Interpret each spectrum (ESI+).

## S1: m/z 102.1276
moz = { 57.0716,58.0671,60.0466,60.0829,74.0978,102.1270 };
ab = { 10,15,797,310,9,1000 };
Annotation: Ion formula probably C6H16N+. RT = 1.5 min

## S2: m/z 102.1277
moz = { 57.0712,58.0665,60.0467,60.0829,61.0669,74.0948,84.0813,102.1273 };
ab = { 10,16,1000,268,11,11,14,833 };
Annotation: Ion formula probably C6H16N+. Much of the strong signal is not assigned to this ion. RT = 0.9 min

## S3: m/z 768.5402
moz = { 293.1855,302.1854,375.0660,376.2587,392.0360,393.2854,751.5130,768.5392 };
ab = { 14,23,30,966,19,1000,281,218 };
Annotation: Ion formula probably C42H70N7O6+. Another ion of the same compound would help confirm this. RT = 0.5 min

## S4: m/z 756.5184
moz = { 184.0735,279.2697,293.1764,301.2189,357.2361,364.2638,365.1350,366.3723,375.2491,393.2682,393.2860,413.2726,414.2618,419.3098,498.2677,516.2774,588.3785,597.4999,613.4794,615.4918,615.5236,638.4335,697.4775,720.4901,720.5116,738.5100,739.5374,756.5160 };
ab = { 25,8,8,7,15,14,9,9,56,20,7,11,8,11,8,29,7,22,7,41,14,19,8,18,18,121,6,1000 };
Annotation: Ion formula probably C41H75NO9P+. RT = 4.4 min

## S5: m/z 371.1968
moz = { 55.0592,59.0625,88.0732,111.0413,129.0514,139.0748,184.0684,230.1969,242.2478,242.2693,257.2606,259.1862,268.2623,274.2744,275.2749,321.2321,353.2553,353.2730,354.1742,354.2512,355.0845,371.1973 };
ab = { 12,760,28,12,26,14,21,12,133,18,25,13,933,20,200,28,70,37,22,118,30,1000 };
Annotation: Composition C21H27N2O4+; not identified further. Another ion of the same compound would help confirm this. Much of the strong signal is not assigned to this ion. RT = 1.0 min

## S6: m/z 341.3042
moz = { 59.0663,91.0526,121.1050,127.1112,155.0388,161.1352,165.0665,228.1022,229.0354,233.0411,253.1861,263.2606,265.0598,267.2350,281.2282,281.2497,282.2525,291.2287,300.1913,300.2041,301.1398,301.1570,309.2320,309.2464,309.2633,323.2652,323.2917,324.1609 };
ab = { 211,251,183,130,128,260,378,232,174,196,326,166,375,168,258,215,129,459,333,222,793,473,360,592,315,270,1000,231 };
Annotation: Ion formula probably C21H41O3+. RT = 1.6 min

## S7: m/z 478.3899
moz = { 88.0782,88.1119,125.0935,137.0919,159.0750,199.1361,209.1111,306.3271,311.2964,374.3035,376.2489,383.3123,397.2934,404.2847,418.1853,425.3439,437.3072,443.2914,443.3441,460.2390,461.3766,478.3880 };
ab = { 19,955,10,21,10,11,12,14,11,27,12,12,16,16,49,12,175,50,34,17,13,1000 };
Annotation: Ion formula probably C29H52NO4+. This scan alone may not settle the call. RT = 2.4 min

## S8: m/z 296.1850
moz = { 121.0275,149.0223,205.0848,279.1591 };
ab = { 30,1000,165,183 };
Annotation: Peaks explained: 279.1591 C16H23O4+, 149.0223 C8H5O3+. Likely Dibutyl phthalate, CCCCOC(=O)c1ccccc1C(=O)OCCCC or a close isomer (C16H22O4, [M+NH4]+). RT = 1.4 min.
Candidates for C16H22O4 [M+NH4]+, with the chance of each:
0.45 Dibutyl phthalate, CCCCOC(=O)c1ccccc1C(=O)OCCCC
0.03 Diisobutyl phthalate, CC(C)COC(=O)c1ccccc1C(=O)OCC(C)C
0.52 something else

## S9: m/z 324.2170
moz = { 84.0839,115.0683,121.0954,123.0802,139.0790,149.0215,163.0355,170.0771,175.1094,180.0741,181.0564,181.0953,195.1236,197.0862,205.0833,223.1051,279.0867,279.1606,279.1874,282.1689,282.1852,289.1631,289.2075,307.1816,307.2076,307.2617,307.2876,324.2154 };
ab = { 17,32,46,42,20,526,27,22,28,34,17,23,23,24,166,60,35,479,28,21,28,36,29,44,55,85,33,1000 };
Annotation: Ion formula probably C18H30NO4+. This spectrum alone may not be enough to confirm it. RT = 1.5 min

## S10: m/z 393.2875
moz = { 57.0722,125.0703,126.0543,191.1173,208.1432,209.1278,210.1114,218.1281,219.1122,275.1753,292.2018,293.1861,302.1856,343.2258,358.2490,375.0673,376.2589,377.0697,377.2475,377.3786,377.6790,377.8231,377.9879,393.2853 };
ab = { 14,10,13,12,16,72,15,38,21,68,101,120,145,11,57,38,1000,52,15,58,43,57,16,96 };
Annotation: Fragment formulas: 376.2589 C21H34N3O3+, 358.2490 C21H32N3O2+, 293.1861 C16H25N2O3+, 292.2018 C16H26N3O2+, 275.1753 C16H23N2O2+, 209.1278 C11H17N2O2+. Tentatively CC(C)(C)C(=O)Nc1cc(NC(=O)C(C)(C)C)cc(NC(=O)C(C)(C)C)c1 (C21H33N3O3, [M+NH4]+). RT = 0.5 min.
Candidates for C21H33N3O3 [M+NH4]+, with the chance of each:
0.63 CC(C)(C)C(=O)Nc1cc(NC(=O)C(C)(C)C)cc(NC(=O)C(C)(C)C)c1
0.05 N-[3,5-bis(2-methylbutanoylamino)phenyl]-2-methylbutanamide, CCC(C)C(=O)Nc1cc(NC(=O)C(C)CC)cc(NC(=O)C(C)CC)c1
0.32 something else

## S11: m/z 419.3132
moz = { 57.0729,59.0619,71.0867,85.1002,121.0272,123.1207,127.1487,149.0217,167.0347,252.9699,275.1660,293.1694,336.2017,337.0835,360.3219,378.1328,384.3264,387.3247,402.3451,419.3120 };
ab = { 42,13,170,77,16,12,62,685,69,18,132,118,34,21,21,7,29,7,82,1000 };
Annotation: Ion formula probably C26H43O4+. This spectrum alone may not be enough to confirm it. RT = 4.3 min

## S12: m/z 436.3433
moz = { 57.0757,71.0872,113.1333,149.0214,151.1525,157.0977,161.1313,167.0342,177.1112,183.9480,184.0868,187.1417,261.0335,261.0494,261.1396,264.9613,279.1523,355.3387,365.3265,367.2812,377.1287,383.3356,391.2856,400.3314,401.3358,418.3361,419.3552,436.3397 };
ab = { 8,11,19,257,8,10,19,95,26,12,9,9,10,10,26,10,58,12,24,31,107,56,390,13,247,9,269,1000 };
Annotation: Ion formula probably C26H46NO4+. This spectrum alone may not be enough to confirm it. RT = 3.1 min

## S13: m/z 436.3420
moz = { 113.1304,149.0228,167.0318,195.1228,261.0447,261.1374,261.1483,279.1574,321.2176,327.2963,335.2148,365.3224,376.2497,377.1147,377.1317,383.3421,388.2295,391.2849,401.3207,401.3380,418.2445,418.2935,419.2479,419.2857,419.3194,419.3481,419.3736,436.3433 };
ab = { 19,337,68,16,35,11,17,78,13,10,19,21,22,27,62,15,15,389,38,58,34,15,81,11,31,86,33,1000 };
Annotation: Ion formula probably C26H46NO4+. RT = 2.8 min.
Candidates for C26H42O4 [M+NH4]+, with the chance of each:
0.16 Dinonyl phthalate, CCCCCCCCCOC(=O)c1ccccc1C(=O)OCCCCCCCCC
0.16 2-octadecoxycarbonylbenzoic acid, CCCCCCCCCCCCCCCCCCOC(=O)c1ccccc1C(=O)O
0.06 Octyl decyl phthalate, CCCCCCCCCCOC(=O)c1ccccc1C(=O)OCCCCCCCC
0.05 1-O-heptyl 2-O-undecyl benzene-1,2-dicarboxylate, CCCCCCCCCCCOC(=O)c1ccccc1C(=O)OCCCCCCC
0.05 2-(11-methylheptadecoxycarbonyl)benzoic acid, CCCCCCC(C)CCCCCCCCCCOC(=O)c1ccccc1C(=O)O
0.52 something else

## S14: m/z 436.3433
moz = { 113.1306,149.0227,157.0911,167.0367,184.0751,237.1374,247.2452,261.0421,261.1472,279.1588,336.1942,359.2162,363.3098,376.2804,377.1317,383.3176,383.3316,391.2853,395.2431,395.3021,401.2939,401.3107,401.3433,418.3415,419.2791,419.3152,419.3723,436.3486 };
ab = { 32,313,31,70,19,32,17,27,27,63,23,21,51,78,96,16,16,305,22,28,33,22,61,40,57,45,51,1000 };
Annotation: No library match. No confident formula. Precursor loses NH3 to 419.3152, C2H7N to 391.2853. RT = 2.4 min

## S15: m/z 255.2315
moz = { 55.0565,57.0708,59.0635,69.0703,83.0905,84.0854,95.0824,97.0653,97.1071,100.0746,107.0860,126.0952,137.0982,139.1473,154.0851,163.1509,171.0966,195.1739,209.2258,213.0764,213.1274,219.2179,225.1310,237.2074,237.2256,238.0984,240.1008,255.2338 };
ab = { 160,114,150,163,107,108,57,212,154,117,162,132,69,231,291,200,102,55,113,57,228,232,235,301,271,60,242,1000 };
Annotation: Ion formula probably C16H31O2+. RT = 1.9 min

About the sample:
Species: Mus musculus
Sample metadata: treatment: adipocyte conditioned medium, BSA; method: QTOF positive mode; genotype: RAGE knockout; material: macrophages
Data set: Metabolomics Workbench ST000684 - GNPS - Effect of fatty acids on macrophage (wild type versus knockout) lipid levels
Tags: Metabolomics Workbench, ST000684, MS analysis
